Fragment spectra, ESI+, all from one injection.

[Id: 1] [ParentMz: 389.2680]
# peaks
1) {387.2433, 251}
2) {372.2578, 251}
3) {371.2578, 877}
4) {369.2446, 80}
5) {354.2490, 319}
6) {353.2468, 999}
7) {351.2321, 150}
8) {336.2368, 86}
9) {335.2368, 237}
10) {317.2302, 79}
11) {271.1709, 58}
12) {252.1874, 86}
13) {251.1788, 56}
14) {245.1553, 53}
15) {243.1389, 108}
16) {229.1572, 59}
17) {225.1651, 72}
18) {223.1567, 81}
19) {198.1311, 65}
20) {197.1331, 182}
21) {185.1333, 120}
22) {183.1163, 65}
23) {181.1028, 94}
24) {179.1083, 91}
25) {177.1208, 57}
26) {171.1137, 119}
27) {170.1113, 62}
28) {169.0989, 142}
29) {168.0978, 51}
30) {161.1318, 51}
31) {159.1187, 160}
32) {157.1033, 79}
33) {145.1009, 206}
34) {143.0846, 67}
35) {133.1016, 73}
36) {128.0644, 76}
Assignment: Ion formula C24H37O4+; adduct and structure open. A better scan would help confirm this. Retention 3.8 min.
Chance of each structure for C24H36O4 [M+H]+: 3,12-Diketocholanic acid, CC(CCC(=O)O)C1CCC2C3CCC4CC(=O)CCC4(C)C3CC(=O)C12C (0.22); 3,11-Dioxo-5beta-cholan-24-oic Acid, CC(CCC(=O)O)C1CCC2C3CCC4CC(=O)CCC4(C)C3C(=O)CC12C (0.04); 3beta-Hydroxy-19-oxochol-5-en-24-oic Acid, CC(CCC(=O)O)C1CCC2C3CC=C4CC(O)CCC4(C=O)C3CCC12C (0.04); none of these (0.70)
Fragment ions: 371.2578: C24H35O3+; 353.2468: C24H33O2+; 335.2368: C24H31O+; 229.1572: C16H21O+; 183.1163: C14H15+; 161.1318: C12H17+; 145.1009: C11H13+; 143.0846: C11H11+; 133.1016: C10H13+

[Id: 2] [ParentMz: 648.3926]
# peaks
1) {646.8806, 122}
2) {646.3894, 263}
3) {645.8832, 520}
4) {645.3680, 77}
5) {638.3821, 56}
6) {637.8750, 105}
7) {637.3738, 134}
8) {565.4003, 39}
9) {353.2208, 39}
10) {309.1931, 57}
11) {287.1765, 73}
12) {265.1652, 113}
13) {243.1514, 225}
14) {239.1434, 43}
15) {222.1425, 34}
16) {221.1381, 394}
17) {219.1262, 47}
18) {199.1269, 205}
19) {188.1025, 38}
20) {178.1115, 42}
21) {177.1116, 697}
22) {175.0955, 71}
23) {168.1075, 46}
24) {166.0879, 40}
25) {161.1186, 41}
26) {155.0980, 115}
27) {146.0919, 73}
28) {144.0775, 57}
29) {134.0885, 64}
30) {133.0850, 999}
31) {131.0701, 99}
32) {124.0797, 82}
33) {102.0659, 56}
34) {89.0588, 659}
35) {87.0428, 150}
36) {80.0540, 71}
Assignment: Best ion formula, uncertain: C32H58NO12+. A better scan would help confirm this. Retention 3.7 min.
Fragment ions: 221.1381: C10H21O5+; 177.1116: C8H17O4+; 175.0955: C8H15O4+; 133.0850: C6H13O3+; 131.0701: C6H11O3+; 89.0588: C4H9O2+; 87.0428: C4H7O2+

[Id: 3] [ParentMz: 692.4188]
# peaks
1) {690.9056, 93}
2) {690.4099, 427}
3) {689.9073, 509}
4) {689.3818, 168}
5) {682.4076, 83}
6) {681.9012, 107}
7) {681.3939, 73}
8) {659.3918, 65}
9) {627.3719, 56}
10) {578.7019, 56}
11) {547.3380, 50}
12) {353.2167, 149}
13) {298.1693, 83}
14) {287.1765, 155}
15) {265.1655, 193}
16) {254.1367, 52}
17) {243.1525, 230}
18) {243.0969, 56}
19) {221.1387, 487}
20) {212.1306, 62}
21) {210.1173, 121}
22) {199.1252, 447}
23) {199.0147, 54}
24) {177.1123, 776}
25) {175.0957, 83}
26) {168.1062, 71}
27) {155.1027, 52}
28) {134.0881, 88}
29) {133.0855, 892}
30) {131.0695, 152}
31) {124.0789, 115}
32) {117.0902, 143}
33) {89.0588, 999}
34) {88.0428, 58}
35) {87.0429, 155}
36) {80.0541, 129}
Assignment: Best ion formula, uncertain: C34H62NO13+. A better scan would help confirm this. Retention 3.7 min.
Fragment ions: 627.3719: C33H55O11+; 353.2167: C16H33O8+; 265.1655: C15H23NO3+•; 177.1123: C8H17O4+; 175.0957: C8H15O4+; 133.0855: C6H13O3+; 131.0695: C6H11O3+; 117.0902: C6H13O2+; 89.0588: C4H9O2+; 87.0429: C4H7O2+

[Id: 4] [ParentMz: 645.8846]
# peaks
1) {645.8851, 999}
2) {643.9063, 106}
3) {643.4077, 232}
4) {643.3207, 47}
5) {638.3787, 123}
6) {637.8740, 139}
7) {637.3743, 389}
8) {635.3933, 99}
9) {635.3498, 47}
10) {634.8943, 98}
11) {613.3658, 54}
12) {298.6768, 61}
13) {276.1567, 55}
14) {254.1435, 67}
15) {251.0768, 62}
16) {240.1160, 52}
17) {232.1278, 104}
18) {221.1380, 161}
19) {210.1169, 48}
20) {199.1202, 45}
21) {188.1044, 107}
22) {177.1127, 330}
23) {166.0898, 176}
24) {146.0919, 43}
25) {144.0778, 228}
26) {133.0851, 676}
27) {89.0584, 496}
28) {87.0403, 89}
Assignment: Low-mass fragments fit 146.0919 C5H12N3O2+, 133.0851 C6H13O3+. No confident formula. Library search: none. Retention 3.7 min.

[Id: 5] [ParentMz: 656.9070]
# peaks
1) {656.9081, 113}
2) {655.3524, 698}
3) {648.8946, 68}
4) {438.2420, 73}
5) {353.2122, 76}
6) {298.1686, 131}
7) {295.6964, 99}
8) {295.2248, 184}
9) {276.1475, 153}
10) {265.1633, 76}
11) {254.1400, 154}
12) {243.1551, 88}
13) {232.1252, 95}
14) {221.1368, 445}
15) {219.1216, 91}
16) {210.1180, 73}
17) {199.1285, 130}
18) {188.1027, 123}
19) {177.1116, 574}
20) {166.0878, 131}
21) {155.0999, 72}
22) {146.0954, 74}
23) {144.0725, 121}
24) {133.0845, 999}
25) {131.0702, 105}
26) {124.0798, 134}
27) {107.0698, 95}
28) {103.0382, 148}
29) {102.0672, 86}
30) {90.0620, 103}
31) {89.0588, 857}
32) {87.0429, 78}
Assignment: Low-mass fragments fit 146.0954 C10H12N+, 131.0702 C6H11O3+, 107.0698 C4H11O3+, 103.0382 C4H7O3+, 89.0588 C4H9O2+. No confident formula. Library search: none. Retention 3.7 min.

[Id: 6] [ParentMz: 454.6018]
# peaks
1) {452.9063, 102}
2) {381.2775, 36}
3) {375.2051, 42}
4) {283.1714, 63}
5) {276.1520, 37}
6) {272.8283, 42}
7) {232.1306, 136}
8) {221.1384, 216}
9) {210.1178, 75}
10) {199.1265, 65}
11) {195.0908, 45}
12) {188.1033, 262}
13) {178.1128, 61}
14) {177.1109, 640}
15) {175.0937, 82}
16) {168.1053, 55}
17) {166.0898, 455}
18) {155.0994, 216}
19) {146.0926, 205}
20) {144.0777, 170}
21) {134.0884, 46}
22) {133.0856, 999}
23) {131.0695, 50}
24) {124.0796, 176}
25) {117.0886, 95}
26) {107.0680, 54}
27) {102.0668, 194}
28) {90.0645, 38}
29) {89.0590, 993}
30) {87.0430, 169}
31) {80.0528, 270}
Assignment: Low-mass fragments fit 133.0856 C6H13O3+, 131.0695 C6H11O3+, 89.0590 C4H9O2+. No confident formula. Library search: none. Retention 3.7 min.

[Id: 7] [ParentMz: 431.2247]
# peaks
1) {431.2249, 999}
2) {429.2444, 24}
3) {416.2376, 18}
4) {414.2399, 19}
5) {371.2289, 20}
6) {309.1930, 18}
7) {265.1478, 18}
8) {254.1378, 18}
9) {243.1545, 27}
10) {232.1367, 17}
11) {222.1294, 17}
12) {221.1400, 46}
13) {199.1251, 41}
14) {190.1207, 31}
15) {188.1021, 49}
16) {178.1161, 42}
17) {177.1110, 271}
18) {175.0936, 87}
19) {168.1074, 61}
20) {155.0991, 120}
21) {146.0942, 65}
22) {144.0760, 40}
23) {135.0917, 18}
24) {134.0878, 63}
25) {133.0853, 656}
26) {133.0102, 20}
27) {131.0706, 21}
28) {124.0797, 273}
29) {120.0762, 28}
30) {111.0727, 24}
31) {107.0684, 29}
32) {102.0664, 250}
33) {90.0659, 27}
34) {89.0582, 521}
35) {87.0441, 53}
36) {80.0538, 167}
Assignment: Likely formula C19H36O9 ([M+Na]+, ion C19H36NaO9+). This ion alone may not settle the call. Retention 3.7 min.
Fragment ions: 431.2249: C19H36NaO9+ precursor; 177.1110: C8H17O4+; 133.0853: C6H13O3+; 87.0441: C4H7O2+

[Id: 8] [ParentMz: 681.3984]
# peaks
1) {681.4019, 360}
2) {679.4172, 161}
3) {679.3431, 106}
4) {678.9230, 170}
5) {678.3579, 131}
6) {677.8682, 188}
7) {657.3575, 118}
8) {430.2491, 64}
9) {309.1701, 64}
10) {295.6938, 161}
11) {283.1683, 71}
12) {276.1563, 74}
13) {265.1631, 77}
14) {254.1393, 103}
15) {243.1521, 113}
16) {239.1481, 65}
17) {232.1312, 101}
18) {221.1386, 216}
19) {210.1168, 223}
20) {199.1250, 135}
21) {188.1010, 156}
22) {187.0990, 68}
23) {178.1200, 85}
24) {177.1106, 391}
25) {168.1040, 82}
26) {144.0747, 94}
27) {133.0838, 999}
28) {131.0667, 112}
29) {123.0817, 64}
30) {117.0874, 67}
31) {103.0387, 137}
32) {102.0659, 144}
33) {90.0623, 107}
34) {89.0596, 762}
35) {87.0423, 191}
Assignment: Low-mass fragments fit 103.0387 C4H7O3+, 102.0659 C3H8N3O+, 89.0596 C4H9O2+. No confident formula. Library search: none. Retention 3.7 min.

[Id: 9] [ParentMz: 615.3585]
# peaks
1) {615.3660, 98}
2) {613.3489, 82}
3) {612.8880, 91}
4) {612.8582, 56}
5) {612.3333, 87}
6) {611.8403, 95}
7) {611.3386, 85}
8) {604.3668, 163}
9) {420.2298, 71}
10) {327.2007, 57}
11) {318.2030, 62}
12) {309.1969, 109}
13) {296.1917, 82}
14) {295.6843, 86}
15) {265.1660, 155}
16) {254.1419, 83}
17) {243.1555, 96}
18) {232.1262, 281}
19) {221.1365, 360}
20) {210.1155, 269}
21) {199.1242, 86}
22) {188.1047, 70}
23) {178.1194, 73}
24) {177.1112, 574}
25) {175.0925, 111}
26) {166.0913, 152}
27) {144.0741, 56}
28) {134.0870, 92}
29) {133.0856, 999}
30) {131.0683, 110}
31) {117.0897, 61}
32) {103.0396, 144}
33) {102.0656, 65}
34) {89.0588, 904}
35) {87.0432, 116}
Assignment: Best ion formula, uncertain: C28H55O14+. This ion alone may not settle the call. Retention 3.7 min.
Fragment ions: 327.2007: C14H31O8+; 177.1112: C8H17O4+; 133.0856: C6H13O3+; 117.0897: C6H13O2+; 89.0588: C4H9O2+; 87.0432: C4H7O2+

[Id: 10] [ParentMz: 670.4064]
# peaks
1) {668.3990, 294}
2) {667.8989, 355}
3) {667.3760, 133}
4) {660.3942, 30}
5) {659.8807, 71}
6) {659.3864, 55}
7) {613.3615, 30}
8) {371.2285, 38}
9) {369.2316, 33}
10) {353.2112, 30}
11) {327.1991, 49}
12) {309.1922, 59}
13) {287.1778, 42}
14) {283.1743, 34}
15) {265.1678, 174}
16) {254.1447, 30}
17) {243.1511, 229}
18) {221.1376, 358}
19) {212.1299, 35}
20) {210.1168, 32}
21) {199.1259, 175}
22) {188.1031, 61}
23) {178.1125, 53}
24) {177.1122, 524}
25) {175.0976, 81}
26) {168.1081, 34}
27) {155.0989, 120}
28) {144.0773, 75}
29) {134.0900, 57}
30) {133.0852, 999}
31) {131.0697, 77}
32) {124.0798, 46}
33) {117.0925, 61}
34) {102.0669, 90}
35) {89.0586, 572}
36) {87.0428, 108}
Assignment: Low-mass fragments fit 133.0852 C6H13O3+, 131.0697 C6H11O3+. No confident formula. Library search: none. Retention 3.7 min.

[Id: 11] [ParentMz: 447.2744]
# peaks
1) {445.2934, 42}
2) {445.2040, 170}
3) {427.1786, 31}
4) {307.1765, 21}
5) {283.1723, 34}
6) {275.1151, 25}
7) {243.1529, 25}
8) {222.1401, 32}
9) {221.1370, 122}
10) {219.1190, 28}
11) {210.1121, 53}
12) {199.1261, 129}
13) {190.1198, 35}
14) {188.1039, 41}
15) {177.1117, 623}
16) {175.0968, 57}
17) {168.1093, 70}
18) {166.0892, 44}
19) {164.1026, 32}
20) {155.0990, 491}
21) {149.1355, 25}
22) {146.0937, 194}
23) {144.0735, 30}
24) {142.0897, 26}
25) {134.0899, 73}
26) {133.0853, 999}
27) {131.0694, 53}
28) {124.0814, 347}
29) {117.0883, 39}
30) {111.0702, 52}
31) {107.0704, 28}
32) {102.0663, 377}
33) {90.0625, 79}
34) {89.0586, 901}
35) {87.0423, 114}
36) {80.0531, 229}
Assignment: Best ion formula, uncertain: C26H39O6+. This ion alone may not settle the call. Retention 3.7 min.
Fragment ions: 175.0968: C8H15O4+; 131.0694: C6H11O3+

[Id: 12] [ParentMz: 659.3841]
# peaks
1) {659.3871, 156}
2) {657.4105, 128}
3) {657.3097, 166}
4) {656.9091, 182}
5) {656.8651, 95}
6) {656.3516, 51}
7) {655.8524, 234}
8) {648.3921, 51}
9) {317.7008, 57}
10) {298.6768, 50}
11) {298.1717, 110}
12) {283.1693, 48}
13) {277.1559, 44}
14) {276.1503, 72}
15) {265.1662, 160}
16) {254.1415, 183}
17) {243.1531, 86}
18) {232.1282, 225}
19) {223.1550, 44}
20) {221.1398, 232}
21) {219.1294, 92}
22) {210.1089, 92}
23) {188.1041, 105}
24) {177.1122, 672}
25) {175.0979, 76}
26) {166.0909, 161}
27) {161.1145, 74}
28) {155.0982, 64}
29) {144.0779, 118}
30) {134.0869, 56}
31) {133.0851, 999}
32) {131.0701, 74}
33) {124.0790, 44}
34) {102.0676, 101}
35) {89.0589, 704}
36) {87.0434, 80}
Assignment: Best ion formula, uncertain: C32H51N8O7+. The call may need more than this one scan. Retention 3.7 min.
Chance of each structure for C32H50N8O7 [M+H]+: CC(C)CC(NC(=O)C(Cc1cnc[nH]1)NC(=O)C(N)C(C)C)C(=O)N1CCCC1C(=O)N1CCCC1C(=O)N1CCCC1C(=O)O (0.18); CCC(C)C(NC(=O)C(Cc1cnc[nH]1)NC(=O)C(N)C(C)C)C(=O)N1CCCC1C(=O)N1CCCC1C(=O)N1CCCC1C(=O)O (in silico) (0.03); none of these (0.79)
Fragment ions: 659.3871: C32H51N8O7+ precursor; 298.1717: C9H24N5O6+; 283.1693: C19H23O2+; 265.1662: C15H23NO3+•; 232.1282: C9H18N3O4+; 223.1550: C11H19N4O+; 210.1089: C7H12N7O+; 175.0979: C9H11N4+; 131.0701: C6H11O3+; 87.0434: C4H7O2+

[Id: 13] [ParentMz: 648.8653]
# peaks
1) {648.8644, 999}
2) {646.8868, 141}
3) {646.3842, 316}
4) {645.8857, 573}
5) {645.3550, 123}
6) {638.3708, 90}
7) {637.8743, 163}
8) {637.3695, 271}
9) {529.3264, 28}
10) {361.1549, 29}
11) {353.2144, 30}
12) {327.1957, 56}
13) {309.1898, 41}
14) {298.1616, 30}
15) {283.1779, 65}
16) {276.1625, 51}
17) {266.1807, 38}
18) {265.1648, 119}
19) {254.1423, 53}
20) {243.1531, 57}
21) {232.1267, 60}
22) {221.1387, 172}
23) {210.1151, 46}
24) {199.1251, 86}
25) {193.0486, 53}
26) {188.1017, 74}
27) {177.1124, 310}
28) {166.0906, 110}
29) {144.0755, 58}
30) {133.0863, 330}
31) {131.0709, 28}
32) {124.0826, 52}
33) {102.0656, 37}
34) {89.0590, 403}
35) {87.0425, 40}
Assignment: Low-mass fragments fit 102.0656 C3H8N3O+, 89.0590 C4H9O2+. No confident formula. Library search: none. Retention 3.7 min.

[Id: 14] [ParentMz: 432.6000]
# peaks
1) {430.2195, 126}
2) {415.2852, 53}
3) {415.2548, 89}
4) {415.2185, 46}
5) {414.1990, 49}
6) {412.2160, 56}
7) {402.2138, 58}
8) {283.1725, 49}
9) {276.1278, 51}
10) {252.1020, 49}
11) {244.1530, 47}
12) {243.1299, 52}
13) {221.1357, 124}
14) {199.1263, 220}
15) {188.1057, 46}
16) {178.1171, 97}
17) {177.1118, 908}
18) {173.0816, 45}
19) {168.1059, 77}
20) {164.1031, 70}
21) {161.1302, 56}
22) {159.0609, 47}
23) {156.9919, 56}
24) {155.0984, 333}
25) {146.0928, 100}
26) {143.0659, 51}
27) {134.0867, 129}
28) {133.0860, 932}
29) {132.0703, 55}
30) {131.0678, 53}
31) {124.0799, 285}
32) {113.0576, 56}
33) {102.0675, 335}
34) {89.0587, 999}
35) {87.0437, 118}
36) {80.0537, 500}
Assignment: Low-mass fragments fit 133.0860 C6H13O3+, 87.0437 C4H7O2+. No confident formula. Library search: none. Retention 3.7 min.

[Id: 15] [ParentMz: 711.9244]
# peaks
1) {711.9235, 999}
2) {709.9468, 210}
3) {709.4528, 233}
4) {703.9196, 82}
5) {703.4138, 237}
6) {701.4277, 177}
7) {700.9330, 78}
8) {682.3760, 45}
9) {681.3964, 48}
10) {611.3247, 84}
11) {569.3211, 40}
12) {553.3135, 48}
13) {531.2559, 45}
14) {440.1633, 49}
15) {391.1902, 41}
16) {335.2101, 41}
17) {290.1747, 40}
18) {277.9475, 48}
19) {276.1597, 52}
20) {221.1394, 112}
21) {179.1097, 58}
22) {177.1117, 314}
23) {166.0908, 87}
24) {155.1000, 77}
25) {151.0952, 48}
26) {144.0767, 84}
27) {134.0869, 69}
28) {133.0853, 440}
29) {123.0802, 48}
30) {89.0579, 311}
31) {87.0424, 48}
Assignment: Low-mass fragments fit 133.0853 C6H13O3+, 123.0802 C8H11O+. No confident formula. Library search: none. Retention 3.7 min.

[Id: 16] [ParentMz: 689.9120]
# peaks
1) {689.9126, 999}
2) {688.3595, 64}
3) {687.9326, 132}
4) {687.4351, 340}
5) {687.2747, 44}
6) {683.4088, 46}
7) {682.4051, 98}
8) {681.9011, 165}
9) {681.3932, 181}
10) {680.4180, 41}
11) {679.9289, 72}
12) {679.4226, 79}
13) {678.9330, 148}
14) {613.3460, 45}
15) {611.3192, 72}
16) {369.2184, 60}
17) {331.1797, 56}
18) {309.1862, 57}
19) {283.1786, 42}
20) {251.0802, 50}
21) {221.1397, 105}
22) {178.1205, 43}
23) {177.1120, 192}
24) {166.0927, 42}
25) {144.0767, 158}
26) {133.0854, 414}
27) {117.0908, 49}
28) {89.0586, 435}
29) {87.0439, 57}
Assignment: Low-mass fragments fit 133.0854 C6H13O3+, 117.0908 C6H13O2+, 87.0439 C4H7O2+. No confident formula. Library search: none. Retention 3.7 min.

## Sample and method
Organism or sample type: Homo sapiens
MS platform: maXis impact HD
Study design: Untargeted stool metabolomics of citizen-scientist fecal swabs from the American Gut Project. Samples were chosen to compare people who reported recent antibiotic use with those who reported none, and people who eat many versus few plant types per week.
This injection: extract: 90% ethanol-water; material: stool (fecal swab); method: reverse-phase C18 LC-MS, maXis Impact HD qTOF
Dataset: American Gut Phase 1 - Metabolomics
Repository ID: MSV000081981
